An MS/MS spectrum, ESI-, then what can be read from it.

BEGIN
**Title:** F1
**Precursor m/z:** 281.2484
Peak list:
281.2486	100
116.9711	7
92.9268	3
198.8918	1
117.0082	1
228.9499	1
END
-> Likely inorganic or metal-containing ion. This scan alone may not settle the call. Estimated probability 0.78. RT = 10.2 min Collision energy 30.

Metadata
Sample origin: Homo sapiens
Instrument: Thermo Q Exactive HF hybrid Orbitrap
Preparation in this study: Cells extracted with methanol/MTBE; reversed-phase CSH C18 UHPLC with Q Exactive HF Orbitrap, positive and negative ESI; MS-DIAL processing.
Method: reversed phase C18, negative mode
Genotype: HADHA mutant
Material: iPSC-derived cardiomyocytes
Time: 6 days
Mass range: lowmz
Treatment: fatty acid supplementation
Project: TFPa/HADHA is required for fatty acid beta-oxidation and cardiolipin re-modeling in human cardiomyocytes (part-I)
